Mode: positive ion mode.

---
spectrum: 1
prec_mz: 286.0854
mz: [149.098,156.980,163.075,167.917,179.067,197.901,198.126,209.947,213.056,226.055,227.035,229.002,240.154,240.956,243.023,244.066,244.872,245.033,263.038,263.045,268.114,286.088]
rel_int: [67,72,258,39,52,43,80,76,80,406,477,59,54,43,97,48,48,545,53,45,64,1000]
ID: Low-mass fragments fit 149.098 C10H13O+. No confident formula. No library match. Observed at 13.3 min.

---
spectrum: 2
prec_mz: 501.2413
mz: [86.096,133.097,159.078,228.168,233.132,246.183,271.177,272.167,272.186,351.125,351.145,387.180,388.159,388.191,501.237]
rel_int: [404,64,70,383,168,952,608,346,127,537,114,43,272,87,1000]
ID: Low-mass fragments fit 133.097 C5H13N2O2+, 86.096 C5H12N+. Often a marker: 86.096 (leucine or isoleucine immonium); isomers are possible. No confident formula. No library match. Observed at 13.8 min.

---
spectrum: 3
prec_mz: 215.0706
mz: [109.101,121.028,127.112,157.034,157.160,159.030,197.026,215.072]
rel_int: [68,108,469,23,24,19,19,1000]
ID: Tentative composition C13H11O3+. Observed at 13.9 min.

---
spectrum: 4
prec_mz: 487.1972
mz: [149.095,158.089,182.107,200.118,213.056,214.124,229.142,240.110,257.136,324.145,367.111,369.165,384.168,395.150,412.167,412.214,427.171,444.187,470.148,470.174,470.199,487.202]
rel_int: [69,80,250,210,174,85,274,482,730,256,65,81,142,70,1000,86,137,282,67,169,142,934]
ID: Neutral losses: NH3 to 470.174, C2H5NO2 to 412.167. No confident formula. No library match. Observed at 14.1 min.

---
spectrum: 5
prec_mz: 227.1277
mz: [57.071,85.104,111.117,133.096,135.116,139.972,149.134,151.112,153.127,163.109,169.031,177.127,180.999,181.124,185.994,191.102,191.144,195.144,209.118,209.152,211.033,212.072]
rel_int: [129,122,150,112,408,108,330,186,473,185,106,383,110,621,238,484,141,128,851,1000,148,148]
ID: The ion is C12H19O4+. Observed at 14.1 min.

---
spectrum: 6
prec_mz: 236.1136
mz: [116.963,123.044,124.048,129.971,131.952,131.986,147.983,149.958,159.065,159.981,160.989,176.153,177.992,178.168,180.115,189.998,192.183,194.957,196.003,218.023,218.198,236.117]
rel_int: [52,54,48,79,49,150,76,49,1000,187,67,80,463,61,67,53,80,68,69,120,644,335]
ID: Tentative composition C9H18NO6+. Observed at 13.4 min.

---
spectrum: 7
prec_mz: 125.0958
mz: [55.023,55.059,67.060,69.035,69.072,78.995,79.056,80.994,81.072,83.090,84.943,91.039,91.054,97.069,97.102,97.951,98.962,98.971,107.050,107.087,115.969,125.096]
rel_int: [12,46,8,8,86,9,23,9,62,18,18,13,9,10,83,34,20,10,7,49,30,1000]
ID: Tentative composition C8H13O+. Observed at 13.3 min.

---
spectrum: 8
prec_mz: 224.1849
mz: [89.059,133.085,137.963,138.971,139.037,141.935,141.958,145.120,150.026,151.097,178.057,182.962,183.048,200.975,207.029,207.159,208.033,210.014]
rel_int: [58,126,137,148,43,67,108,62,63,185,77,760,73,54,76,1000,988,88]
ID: Neutral losses: NH3 to 207.159. No confident formula. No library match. Observed at 13.6 min.

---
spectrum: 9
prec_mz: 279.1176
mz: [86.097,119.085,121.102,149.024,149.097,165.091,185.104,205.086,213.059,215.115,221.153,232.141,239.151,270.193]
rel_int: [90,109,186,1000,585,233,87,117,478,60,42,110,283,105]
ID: Low-mass fragments fit 121.102 C9H13+, 86.097 C5H12N+. No confident formula. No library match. Observed at 13.3 min.

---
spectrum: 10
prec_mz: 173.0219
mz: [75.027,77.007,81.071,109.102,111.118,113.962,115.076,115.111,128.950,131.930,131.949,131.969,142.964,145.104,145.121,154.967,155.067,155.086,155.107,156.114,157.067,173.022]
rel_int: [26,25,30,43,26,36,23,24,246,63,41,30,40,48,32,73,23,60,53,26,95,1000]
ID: No confident formula. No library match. Observed at 13.5 min.

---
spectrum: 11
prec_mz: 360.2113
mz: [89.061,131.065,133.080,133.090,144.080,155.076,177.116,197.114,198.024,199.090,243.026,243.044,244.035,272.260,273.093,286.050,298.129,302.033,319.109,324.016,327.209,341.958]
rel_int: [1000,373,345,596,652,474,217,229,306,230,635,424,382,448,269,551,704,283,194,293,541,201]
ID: Low-mass fragments fit 89.061 C4H9O2+. Often a marker: 89.061 (polyethylene glycol unit); isomers are possible. No confident formula. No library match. Observed at 13.3 min.

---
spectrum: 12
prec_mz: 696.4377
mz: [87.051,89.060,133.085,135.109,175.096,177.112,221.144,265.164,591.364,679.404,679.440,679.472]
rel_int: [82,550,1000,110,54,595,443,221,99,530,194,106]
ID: Tentative composition C30H66NO16+. This spectrum alone may not be enough to confirm it. Observed at 13.3 min.
Peak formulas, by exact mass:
  m/z 591.364 C26H55O14+
  m/z 265.164 C12H25O6+
  m/z 177.112 C8H17O4+
  m/z 133.085 C6H13O3+
  m/z 89.060 C4H9O2+

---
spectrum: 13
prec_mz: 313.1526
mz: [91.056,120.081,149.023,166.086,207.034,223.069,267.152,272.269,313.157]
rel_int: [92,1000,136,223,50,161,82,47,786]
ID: Low-mass fragments fit 91.056 C7H7+. Ranked ion formulas (unconfirmed): C11H26N2O6P+, score 0.18. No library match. Observed at 13.5 min.

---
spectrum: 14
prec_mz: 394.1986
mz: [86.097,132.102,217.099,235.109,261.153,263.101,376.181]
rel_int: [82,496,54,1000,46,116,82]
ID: C19H28N3O6+; most likely C19H27N3O6 as [M+H]+. No structure assigned. Class: Polypeptides. Observed at 13.3 min.
Ranked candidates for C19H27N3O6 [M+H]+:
  Asp-Phe-Leu, CC(C)CC(NC(=O)C(Cc1ccccc1)NC(=O)C(N)CC(=O)O)C(=O)O 6%
  Asp-Phe-Ile, CCC(C)C(NC(=O)C(Cc1ccccc1)NC(=O)C(N)CC(=O)O)C(=O)O 6%
  none of these 88%
Peak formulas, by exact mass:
  m/z 235.109 C12H15N2O3+
  m/z 217.099 C12H13N2O2+
  m/z 132.102 C6H14NO2+
  m/z 86.097 C5H12N+

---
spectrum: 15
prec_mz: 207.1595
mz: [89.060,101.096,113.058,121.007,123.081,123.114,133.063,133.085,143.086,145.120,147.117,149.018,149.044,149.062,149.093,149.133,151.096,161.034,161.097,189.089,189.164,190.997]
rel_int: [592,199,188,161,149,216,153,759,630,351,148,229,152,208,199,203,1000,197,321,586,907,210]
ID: Tentative composition C10H23O4+. Observed at 13.6 min.

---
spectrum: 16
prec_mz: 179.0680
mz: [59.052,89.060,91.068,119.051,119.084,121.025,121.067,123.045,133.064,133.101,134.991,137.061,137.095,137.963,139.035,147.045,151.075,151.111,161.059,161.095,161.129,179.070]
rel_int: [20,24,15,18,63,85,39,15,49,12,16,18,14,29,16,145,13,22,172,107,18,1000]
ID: Neutral losses: H2O to 161.059. Low-mass fragments fit 89.060 C4H9O2+. No confident formula. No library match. Observed at 13.7 min.

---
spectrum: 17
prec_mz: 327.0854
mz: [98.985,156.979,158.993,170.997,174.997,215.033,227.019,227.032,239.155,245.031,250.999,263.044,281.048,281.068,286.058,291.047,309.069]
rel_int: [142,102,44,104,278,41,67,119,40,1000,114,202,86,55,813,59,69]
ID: Ranked ion formulas (unconfirmed): C8H22N2NaO6P2+, score 0.15. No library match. Observed at 13.3 min.

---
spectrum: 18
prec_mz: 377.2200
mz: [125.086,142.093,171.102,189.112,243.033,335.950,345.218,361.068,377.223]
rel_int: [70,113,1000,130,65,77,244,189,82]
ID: Tentative composition C18H33O8+. Observed at 13.3 min.
Peak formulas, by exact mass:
  m/z 377.223 precursor
  m/z 189.112 C9H17O4+
  m/z 171.102 C9H15O3+

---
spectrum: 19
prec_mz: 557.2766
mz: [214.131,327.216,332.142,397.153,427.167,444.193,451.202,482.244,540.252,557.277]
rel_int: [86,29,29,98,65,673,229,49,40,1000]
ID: Tentative composition C24H41N6O7S+. Class: Carboxylic acids and derivatives. Observed at 13.3 min.
Peak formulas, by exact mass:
  m/z 557.277 precursor
  m/z 540.252 C24H38N5O7S+ (loss of NH3)
  m/z 482.244 C22H36N5O5S+ (loss of C2H5NO2)
  m/z 444.193 C18H30N5O6S+
  m/z 427.167 C18H27N4O6S+
  m/z 214.131 C8H16N5O2+

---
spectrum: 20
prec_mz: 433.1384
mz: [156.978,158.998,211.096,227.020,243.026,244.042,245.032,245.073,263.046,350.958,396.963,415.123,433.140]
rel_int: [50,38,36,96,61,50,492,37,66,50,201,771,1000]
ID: Tentative composition C22H22N2NaO6+. This ion alone may not settle the call. Observed at 13.3 min.

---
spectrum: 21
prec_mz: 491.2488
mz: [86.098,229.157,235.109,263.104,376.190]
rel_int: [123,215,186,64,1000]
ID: C24H35N4O7+; most likely C24H34N4O7 as [M+H]+. No structure assigned. Observed at 14.0 min.
Ranked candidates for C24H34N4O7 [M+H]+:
  CC(C)CC(NC(=O)C(Cc1ccccc1)NC(=O)C(N)CC(=O)O)C(=O)N1CCCC1C(=O)O (in silico) 7%
  CCC(C)C(NC(=O)C(Cc1ccccc1)NC(=O)C(N)CC(=O)O)C(=O)N1CCCC1C(=O)O (in silico) 6%
  none of these 87%
Peak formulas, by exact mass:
  m/z 376.190 C19H26N3O5+
  m/z 263.104 C13H15N2O4+
  m/z 235.109 C12H15N2O3+
  m/z 229.157 C11H21N2O3+
  m/z 86.098 C5H12N+

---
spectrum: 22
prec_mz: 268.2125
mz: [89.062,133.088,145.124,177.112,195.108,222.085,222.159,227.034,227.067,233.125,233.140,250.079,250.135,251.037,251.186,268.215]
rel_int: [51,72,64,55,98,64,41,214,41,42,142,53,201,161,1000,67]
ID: Neutral losses: NH3 to 251.186. No confident formula. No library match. Observed at 14.1 min.

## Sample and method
MS platform: TripleTOF 5600
Study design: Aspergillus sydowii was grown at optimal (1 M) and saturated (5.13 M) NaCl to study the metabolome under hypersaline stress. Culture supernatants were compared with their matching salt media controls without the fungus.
Run type: blank
Method: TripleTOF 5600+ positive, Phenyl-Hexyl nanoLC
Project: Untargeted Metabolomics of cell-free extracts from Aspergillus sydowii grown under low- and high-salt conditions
